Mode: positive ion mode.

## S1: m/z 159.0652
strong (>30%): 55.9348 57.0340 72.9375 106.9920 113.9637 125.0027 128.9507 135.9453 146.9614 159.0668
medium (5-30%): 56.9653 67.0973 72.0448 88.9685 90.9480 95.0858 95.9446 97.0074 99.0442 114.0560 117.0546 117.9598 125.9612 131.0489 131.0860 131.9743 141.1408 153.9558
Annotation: Tentative composition C7H11O4+. This scan alone may not settle the call. Much of the strong signal is not assigned to this ion. Observed at 2.2 min.

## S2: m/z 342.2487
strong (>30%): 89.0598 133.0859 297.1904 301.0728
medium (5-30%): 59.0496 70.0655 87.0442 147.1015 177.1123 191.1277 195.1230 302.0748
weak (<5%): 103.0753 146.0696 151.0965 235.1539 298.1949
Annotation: C15H36NO7+; most likely C15H32O7 as [M+NH4]+. No structure assigned. This scan alone may not settle the call. Estimated probability 0.73. Observed at 2.4 min.
Peaks:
- 59.0496 = C3H7O+
- 87.0442 = C4H7O2+
- 89.0598 = C4H9O2+
- 133.0859 = C6H13O3+
- 147.1015 = C7H15O3+
- 177.1123 = C8H17O4+
- 195.1230 = C8H19O5+
- 297.1904 = C13H29O7+ loss of C2H7N
Candidates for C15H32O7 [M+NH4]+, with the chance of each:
- CC(C)OCCOCCOCCOCCOCCOCCO, p=0.10
- CCCOCCOCCOCCOCCOCCOCCO, p=0.03
- something else, p=0.87

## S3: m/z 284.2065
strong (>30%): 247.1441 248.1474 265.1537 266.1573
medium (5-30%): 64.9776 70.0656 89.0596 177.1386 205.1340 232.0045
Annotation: Ion formula C12H30NO6+; adduct and structure open. This scan alone may not settle the call. Observed at 2.4 min.

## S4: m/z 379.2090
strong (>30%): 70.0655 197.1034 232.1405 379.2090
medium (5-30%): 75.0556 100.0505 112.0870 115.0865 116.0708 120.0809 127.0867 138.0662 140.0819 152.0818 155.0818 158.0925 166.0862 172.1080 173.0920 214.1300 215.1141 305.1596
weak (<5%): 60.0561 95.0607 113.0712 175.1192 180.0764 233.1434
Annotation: Likely Gly-Arg-Phe, NCC(=O)NC(CCCN=C(N)N)C(=O)NC(Cc1ccccc1)C(=O)O or a close isomer (C17H26N6O4, [M+H]+). Class: Polypeptides. Estimated probability 0.72. Observed at 2.1 min.
Peaks:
- 70.0655 = C4H8N+
- 75.0556 = C2H7N2O+
- 100.0505 = C3H6N3O+
- 112.0870 = C5H10N3+
- 113.0712 = C5H9N2O+
- 115.0865 = C5H11N2O+
- 116.0708 = C5H10NO2+
- 120.0809 = C8H10N+
- 127.0867 = C6H11N2O+
- 138.0662 = C6H8N3O+
- 140.0819 = C6H10N3O+
- 152.0818 = C7H10N3O+
- 155.0818 = C7H11N2O2+
- 158.0925 = C6H12N3O2+
- 166.0862 = C9H12NO2+
- 172.1080 = C7H14N3O2+
- 173.0920 = C7H13N2O3+
- 180.0764 = C8H10N3O2+
- 197.1034 = C8H13N4O2+
- 214.1300 = C8H16N5O2+
- 215.1141 = C8H15N4O3+
- 232.1405 = C8H18N5O3+
- 305.1596 = C15H21N4O3+ loss of C2H6N2O
- 379.2090 = C17H27N6O4+ (precursor)
Candidates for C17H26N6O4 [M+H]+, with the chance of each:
- Gly-Arg-Phe, NCC(=O)NC(CCCN=C(N)N)C(=O)NC(Cc1ccccc1)C(=O)O, p=0.72
- something else, p=0.28

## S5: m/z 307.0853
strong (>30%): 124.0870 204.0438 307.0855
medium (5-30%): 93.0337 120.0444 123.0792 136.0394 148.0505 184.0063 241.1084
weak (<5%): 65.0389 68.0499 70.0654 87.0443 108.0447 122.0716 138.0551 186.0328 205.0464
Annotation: [M+H]+ of C13H14N4O3S, probably Cc1cc(C)nc(NS(=O)(=O)c2ccc(NC=O)cc2)n1. Class: Benzene and substituted derivatives. Estimated probability 0.73. Observed at 2.4 min.
Peaks:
- 65.0389 = C5H5+
- 68.0499 = C4H6N+
- 87.0443 = C4H7O2+
- 93.0337 = C6H5O+
- 108.0447 = C6H6NO+
- 120.0444 = C7H6NO+ (*c1ccc(NC=O)cc1)
- 122.0716 = C6H8N3+ (*Nc1nc(C)cc(C)n1)
- 123.0792 = C6H9N3+•
- 124.0870 = C6H10N3+ (*Nc1nc(C)cc(C)n1)
- 136.0394 = C7H6NO2+
- 138.0551 = C7H8NO2+
- 148.0505 = C7H6N3O+
- 184.0063 = C7H6NO3S+ (*S(=O)(=O)c1ccc(NC=O)cc1)
- 186.0328 = C6H8N3O2S+ (*S(=O)(=O)Nc1nc(C)cc(C)n1)
- 204.0438 = C6H10N3O3S+
- 241.1084 = C13H13N4O+ loss of H2O2S
- 307.0855 = C13H15N4O3S+ (precursor)
Candidates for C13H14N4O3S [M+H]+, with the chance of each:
- Cc1cc(C)nc(NS(=O)(=O)c2ccc(NC=O)cc2)n1, p=0.73
- something else, p=0.27

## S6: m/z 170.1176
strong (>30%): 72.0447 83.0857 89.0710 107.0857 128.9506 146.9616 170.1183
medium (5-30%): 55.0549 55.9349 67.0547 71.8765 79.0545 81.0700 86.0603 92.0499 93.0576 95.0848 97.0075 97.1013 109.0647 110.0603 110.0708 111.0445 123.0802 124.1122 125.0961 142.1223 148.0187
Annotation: Tentative composition C9H16NO2+. Estimated probability 0.77. Observed at 2.6 min.
Peaks:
- 55.0549 = C4H7+
- 67.0547 = C5H7+
- 72.0447 = C3H6NO+ loss of C6H10O
- 79.0545 = C6H7+ loss of C3H9NO2
- 81.0700 = C6H9+ loss of C3H7NO2
- 83.0857 = C6H11+ loss of C3H5NO2
- 86.0603 = C4H8NO+ loss of C5H8O
- 92.0499 = C6H6N+ loss of C3H10O2
- 93.0576 = C6H7N+•
- 95.0848 = C7H11+ loss of C2H5NO2
- 97.1013 = C7H13+ loss of C2H3NO2
- 107.0857 = C8H11+ loss of CH5NO2
- 109.0647 = C7H9O+ loss of C2H7NO
- 110.0603 = C6H8NO+ loss of C3H8O
- 111.0445 = C6H7O2+ loss of C3H9N
- 123.0802 = C8H11O+ loss of CH5NO
- 124.1122 = C8H14N+ loss of CH2O2
- 125.0961 = C8H13O+ loss of CH3NO
- 142.1223 = C8H16NO+ loss of CO
- 170.1183 = C9H16NO2+ (precursor)

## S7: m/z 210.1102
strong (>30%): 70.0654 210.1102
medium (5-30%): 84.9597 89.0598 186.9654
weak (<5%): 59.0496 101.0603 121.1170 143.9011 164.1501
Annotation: Tentative composition C9H17NNaO3+. Another ion of the same compound would help confirm this. Estimated probability 0.53. Observed at 2.6 min.
Peaks:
- 59.0496 = C3H7O+
- 70.0654 = C4H8N+
- 89.0598 = C4H9O2+
- 101.0603 = C5H9O2+
- 210.1102 = C9H17NNaO3+ (precursor)

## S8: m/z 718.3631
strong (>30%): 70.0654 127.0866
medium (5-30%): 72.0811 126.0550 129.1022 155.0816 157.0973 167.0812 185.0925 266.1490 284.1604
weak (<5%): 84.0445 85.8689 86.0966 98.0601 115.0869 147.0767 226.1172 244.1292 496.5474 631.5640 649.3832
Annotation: C30H52N7O13+; most likely C30H51N7O13 as [M+H]+. No structure assigned. This scan alone may not settle the call. Estimated probability 0.72. Observed at 2.3 min.
Peaks:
- 70.0654 = C4H8N+
- 72.0811 = C4H10N+
- 84.0445 = C4H6NO+
- 126.0550 = C6H8NO2+
- 127.0866 = C6H11N2O+
- 129.1022 = C6H13N2O+
- 155.0816 = C7H11N2O2+
- 157.0973 = C7H13N2O2+
- 167.0812 = C8H11N2O2+
- 185.0925 = C8H13N2O3+
- 244.1292 = C10H18N3O4+
- 284.1604 = C13H22N3O4+

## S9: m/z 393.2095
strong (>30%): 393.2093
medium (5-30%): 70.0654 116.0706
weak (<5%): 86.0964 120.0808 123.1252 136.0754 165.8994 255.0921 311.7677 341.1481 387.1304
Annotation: Fragments with one fitting formula: 120.0808 C8H10N+, 116.0706 C5H10NO2+, 86.0964 C5H12N+, 70.0654 C4H8N+. Often a marker: 120.0808 (phenylalanine immonium), 86.0964 (leucine or isoleucine immonium), 70.0654 (proline immonium); isomers are possible. Observed at 2.5 min.

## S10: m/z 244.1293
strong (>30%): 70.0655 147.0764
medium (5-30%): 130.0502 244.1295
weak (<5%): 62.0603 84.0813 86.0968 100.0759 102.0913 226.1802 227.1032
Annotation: Likely Pro-Gln, NC(=O)CCC(NC(=O)C1CCCN1)C(=O)O or a close isomer (C10H17N3O4, [M+H]+). Class: Carboxylic acids and derivatives. Estimated probability 0.83. Observed at 2.5 min.
Peaks:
- 70.0655 = C4H8N+
- 130.0502 = C5H8NO3+
- 147.0764 = C5H11N2O3+ loss of C5H7NO
- 244.1295 = C10H18N3O4+ (precursor)
Candidates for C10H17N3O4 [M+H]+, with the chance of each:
- Pro-Gln, NC(=O)CCC(NC(=O)C1CCCN1)C(=O)O, p=0.83
- something else, p=0.17

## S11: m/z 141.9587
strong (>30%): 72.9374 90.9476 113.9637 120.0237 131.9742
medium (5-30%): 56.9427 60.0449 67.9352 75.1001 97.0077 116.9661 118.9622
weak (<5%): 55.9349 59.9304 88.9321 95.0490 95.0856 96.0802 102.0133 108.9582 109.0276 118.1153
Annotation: Likely inorganic or metal-containing ion. Estimated probability 0.80. Observed at 2.5 min.

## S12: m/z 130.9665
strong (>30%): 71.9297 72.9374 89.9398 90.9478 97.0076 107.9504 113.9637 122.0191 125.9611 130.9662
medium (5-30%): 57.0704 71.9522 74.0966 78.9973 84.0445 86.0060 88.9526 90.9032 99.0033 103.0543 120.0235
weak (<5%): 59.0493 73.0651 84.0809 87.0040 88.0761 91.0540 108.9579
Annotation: Reads as iron adduct ion (FeC2H5NO2+). Estimated probability 0.97. Observed at 2.6 min.

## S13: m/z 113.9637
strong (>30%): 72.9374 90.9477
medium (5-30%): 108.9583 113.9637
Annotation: Reads as iron adduct ion (FeC2H4NO+). Estimated probability 0.97. Observed at 2.4 min.

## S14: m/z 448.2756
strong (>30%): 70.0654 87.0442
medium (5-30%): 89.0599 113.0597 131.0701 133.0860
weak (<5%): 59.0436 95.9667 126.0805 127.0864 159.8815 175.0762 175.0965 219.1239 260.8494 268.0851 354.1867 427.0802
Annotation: Tentative composition C18H42NO11+. Another ion of the same compound would help confirm this. Estimated probability 0.57. Observed at 2.5 min.
Peaks:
- 70.0654 = C4H8N+
- 87.0442 = C4H7O2+
- 89.0599 = C4H9O2+
- 113.0597 = C6H9O2+
- 131.0701 = C6H11O3+
- 133.0860 = C6H13O3+
- 175.0965 = C8H15O4+

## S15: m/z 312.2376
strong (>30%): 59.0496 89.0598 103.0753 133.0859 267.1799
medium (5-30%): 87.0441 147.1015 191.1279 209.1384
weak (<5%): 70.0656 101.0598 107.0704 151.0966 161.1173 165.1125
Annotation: C14H34NO6+; most likely C14H30O6 as [M+NH4]+. No structure assigned. This scan alone may not settle the call. Estimated probability 0.77. Observed at 2.4 min.
Peaks:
- 59.0496 = C3H7O+
- 87.0441 = C4H7O2+
- 89.0598 = C4H9O2+
- 103.0753 = C5H11O2+
- 133.0859 = C6H13O3+
- 147.1015 = C7H15O3+
- 161.1173 = C8H17O3+
- 209.1384 = C9H21O5+
- 267.1799 = C12H27O6+ loss of C2H7N

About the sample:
Organism or sample type: Homo sapiens
Mass spectrometer: Q Exactive
Study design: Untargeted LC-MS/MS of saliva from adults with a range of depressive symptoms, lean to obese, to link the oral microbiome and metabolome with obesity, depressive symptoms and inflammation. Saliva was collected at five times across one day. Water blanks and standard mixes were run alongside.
Material: saliva
Time: 16:00 h
Extract: 80% methanol
Project: SEED - Saliva Dataset
Accession: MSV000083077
